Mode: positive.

{"spectrum_id": "S1", "precursor": 370.2037, "peaks": {"86.0056": [0.12, "C3H4NS+"],"116.0704": [0.12, "C5H10NO2+"],"119.0866": [0.12, "C9H11+"],"132.0115": [1.00, "C4H6NO2S+"],"221.1362": 0.12,"264.1791": [0.25, "C16H26NS+ loss of C3H6O4"],"310.1826": [0.59, "C17H28NO2S+ loss of C2H4O2"],"311.1862": 0.11,"324.1985": [0.35, "C18H30NO2S+ loss of CH2O2"],"370.2034": [0.29, "C19H32NO4S+ (precursor)"]}}
Call: Likely formula C19H31NO4S ([M+H]+, ion C19H32NO4S+). Class: Carboxylic acids and derivatives. RT = 5.2 min

{"spectrum_id": "S2", "precursor": 531.3083, "peaks": {"85.0290": [0.23, "C4H5O2+"],"130.0493": [0.09, "C5H8NO3+"],"144.1027": [0.09, "C7H14NO2+"],"189.1642": [0.07, "C14H21+"],"207.1746": [0.15, "C14H23O+"],"309.2060": 0.42,"310.2053": 0.08,"354.1495": 0.11,"396.1960": 0.22,"531.3077": [1.00, "C26H47N2O7S+ (precursor)"]}}
Call: Ion formula probably C26H47N2O7S+. This ion alone may not settle the call. RT = 5.2 min

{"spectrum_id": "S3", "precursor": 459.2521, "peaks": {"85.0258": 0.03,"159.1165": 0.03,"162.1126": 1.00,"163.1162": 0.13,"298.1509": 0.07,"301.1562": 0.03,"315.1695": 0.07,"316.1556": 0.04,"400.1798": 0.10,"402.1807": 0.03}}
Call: Precursor loses C3H9N to 400.1798. Formula candidates: C22H39N2O6S+ 0.11. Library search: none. RT = 5.1 min

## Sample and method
Organism or sample type: Homo sapiens
MS platform: maXis
Preparation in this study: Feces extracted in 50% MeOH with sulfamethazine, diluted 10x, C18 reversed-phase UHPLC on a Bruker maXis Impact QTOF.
Treatment: no buffer
Material: feces
Method: C18 RP-UHPLC, Bruker maXis Impact
Extract: 50% methanol
Clinical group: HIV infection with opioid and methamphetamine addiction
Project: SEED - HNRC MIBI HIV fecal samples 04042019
Tags: CMI, SEED, HIV, fecal, Human
Repository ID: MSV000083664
